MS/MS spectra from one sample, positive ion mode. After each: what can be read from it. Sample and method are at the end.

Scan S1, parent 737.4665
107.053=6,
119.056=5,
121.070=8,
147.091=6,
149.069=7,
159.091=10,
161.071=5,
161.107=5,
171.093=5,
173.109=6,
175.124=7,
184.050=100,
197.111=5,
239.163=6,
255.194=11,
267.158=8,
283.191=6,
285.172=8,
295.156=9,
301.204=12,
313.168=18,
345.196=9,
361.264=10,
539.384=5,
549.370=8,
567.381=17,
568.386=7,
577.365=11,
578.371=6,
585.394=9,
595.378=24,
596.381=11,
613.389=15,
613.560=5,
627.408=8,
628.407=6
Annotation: Fragments with one fitting formula: 161.107 C10H13N2+, 159.091 C10H11N2+. Eluted at 7.9 min.

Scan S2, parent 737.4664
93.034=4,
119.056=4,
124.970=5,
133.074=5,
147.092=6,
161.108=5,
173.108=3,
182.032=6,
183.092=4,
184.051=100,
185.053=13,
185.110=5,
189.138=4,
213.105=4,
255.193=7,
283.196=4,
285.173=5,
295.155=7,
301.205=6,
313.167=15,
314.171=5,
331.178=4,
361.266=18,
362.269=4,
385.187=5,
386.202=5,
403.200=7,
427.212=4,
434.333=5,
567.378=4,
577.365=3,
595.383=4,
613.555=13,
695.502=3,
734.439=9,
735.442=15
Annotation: Fragments with one fitting formula: 161.108 C10H13N2+, 147.092 C9H11N2+. Eluted at 8.1 min.

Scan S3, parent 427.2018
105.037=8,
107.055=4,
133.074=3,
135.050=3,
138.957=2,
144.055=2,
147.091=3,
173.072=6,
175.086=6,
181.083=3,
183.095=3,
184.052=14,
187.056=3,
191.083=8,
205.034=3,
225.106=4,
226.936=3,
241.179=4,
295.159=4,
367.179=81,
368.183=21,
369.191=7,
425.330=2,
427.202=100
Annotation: Best ion formula, uncertain: C24H28FN2O4+. This scan alone may not settle the call. Confidence 0.52. Eluted at 8.1 min.
Peak formulas, by exact mass: 175.086 C10H11N2O+ | 191.083 C7H12FN2O3+ | 367.179 C22H25NO4+• | 427.202 precursor

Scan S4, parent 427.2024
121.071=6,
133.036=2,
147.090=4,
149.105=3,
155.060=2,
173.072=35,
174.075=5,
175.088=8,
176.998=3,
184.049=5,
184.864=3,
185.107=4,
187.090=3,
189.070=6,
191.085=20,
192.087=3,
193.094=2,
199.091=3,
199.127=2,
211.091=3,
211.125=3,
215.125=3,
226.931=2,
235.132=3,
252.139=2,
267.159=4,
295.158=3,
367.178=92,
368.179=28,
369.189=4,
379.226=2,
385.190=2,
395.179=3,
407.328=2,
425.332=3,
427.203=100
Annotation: Best ion formula, uncertain: C24H28FN2O4+. This scan alone may not settle the call. Confidence 0.77. Eluted at 8.2 min.
Peak formulas, by exact mass: 175.088 C7H12FN2O2+ | 185.107 C12H13N2+ | 191.085 C15H11+ | 267.159 C15H23O4+ | 367.178 C22H25NO4+• | 427.203 precursor

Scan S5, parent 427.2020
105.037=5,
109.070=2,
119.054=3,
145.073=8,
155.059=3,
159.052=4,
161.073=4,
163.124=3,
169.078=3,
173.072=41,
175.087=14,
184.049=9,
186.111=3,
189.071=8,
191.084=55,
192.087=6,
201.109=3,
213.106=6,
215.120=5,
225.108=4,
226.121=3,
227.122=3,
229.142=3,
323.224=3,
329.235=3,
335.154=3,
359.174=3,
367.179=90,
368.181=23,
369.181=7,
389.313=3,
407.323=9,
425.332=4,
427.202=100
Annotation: Best ion formula, uncertain: C24H28FN2O4+. This scan alone may not settle the call. Confidence 0.67. Eluted at 8.2 min.
Peak formulas, by exact mass: 175.087 C10H11N2O+ | 225.108 C16H14F+ | 367.179 C22H25NO4+• | 427.202 precursor

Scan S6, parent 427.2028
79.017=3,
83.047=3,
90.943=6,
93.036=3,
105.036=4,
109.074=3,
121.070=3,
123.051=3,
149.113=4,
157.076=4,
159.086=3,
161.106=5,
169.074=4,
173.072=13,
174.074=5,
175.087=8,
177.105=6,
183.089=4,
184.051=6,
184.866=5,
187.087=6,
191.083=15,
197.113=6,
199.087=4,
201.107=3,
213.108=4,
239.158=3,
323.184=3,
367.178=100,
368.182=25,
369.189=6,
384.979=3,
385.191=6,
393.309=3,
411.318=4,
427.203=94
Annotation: Best ion formula, uncertain: C24H28FN2O4+. This scan alone may not settle the call. Confidence 0.77. Eluted at 8.2 min.
Peak formulas, by exact mass: 161.106 C10H13N2+ | 173.072 C7H10FN2O2+ | 187.087 C11H11N2O+ | 191.083 C7H12FN2O3+ | 367.178 C22H25NO4+• | 427.203 precursor

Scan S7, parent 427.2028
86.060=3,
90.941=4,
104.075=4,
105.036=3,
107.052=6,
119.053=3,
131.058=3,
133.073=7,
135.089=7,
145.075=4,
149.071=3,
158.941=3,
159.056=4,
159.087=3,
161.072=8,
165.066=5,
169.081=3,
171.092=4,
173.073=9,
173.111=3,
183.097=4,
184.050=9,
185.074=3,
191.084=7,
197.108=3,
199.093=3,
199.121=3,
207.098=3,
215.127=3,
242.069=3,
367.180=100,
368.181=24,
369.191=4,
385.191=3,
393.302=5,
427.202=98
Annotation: Best ion formula, uncertain: C27H27N2O3+. Confidence 0.60. Eluted at 8.2 min.
Peak formulas, by exact mass: 159.056 C9H7N2O+ | 161.072 C9H9N2O+ | 165.066 C8H9N2O2+ | 367.180 C25H23N2O+ | 427.202 precursor

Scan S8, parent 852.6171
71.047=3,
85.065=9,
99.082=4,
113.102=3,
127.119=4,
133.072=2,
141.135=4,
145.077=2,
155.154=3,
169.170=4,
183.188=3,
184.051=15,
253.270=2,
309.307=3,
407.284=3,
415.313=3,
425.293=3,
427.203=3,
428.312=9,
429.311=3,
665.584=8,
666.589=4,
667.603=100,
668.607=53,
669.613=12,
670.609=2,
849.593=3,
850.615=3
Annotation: Best ion formula, uncertain: C48H87NO9P+. Confidence 0.52. Eluted at 8.3 min.
Peak formulas, by exact mass: 85.065 C5H9O+ | 428.312 C20H47NO6P+ | 667.603 C45H79O3+

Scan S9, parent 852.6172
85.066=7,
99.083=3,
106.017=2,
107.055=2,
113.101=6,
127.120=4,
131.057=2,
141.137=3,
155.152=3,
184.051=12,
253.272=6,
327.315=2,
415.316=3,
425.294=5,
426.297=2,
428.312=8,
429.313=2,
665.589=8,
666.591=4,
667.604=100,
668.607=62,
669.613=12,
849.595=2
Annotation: Best ion formula, uncertain: C48H87NO9P+. Confidence 0.52. Eluted at 8.3 min.
Peak formulas, by exact mass: 184.051 C12H8O2+• | 665.589 C45H77O3+ | 667.604 C45H79O3+

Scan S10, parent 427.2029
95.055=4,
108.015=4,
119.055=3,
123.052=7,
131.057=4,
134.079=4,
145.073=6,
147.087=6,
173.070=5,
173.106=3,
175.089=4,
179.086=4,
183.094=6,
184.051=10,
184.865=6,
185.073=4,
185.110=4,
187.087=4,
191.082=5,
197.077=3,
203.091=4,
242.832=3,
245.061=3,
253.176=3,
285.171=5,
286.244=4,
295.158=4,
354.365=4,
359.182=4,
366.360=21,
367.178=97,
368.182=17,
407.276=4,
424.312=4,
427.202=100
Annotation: Best ion formula, uncertain: C24H28FN2O4+. This scan alone may not settle the call. Confidence 0.79. Eluted at 8.3 min.
Peak formulas, by exact mass: 185.073 C8H10FN2O2+ | 187.087 C11H11N2O+ | 367.178 C22H25NO4+• | 427.202 precursor

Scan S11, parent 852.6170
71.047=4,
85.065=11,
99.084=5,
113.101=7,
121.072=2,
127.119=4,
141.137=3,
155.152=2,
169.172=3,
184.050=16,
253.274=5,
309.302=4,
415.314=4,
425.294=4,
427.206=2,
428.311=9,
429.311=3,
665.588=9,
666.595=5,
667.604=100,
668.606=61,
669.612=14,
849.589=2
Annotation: Best ion formula, uncertain: C48H87NO9P+. Confidence 0.52. Eluted at 8.3 min.
Peak formulas, by exact mass: 85.065 C5H9O+ | 665.588 C45H77O3+ | 666.595 C41H81NO3P+ | 667.604 C45H79O3+

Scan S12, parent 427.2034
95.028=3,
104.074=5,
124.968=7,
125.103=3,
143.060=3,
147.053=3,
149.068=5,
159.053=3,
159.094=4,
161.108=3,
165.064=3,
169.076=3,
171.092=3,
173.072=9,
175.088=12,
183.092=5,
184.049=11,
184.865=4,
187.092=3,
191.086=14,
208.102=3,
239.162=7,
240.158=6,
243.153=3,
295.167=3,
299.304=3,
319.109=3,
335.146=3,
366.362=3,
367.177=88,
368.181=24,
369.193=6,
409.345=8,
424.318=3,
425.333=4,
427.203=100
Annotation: Best ion formula, uncertain: C24H28FN2O4+. Confidence 0.80. Eluted at 8.3 min.
Peak formulas, by exact mass: 173.072 C7H10FN2O2+ | 175.088 C7H12FN2O2+ | 184.049 C7H8N2O4+• | 367.177 C22H25NO4+• | 427.203 precursor

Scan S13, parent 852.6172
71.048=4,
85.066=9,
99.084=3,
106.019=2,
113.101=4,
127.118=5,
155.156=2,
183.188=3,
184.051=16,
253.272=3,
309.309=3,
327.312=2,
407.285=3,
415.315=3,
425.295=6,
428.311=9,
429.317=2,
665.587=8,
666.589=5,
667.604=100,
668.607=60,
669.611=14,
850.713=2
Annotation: Best ion formula, uncertain: C48H87NO9P+. Confidence 0.52. Eluted at 8.3 min.
Peak formulas, by exact mass: 85.066 C5H9O+ | 665.587 C45H77O3+ | 667.604 C45H79O3+

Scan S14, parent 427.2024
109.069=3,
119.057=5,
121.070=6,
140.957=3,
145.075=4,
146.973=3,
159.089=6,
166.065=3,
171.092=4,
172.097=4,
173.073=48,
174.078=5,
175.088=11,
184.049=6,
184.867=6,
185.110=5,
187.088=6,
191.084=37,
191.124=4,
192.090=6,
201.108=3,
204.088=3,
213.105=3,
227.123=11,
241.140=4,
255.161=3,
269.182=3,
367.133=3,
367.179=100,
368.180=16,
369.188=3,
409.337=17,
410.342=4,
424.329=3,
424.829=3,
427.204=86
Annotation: Best ion formula, uncertain: C24H28FN2O4+. This scan alone may not settle the call. Confidence 0.79. Eluted at 8.3 min.
Peak formulas, by exact mass: 171.092 C11H11N2+ | 173.073 C7H10FN2O2+ | 175.088 C7H12FN2O2+ | 227.123 C16H16F+ | 367.179 C22H25NO4+• | 427.204 precursor

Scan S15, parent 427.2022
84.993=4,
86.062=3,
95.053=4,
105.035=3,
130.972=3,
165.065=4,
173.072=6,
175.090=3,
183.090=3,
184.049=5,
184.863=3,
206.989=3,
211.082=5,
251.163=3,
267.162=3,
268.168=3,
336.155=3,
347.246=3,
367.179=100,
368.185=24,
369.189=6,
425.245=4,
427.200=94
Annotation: Best ion formula, uncertain: C24H28FN2O4+. This scan alone may not settle the call. Eluted at 8.4 min.

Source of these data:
Species: Sarcophyton glaucum
MS platform: maXis
Study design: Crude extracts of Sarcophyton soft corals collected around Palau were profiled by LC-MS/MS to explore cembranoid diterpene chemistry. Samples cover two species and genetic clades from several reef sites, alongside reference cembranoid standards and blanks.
Strain: S. glaucum clade F
Extract: dichloromethane-methanol (1:1)
Method: C18 reverse phase, ESI positive, maXis
Setting: Peleliu
Latitude and longitude as deposited: 6.98 N, 134.22 E
Material: soft coral crude extract
Study: Sarcophyton coral samples from Palau
Repository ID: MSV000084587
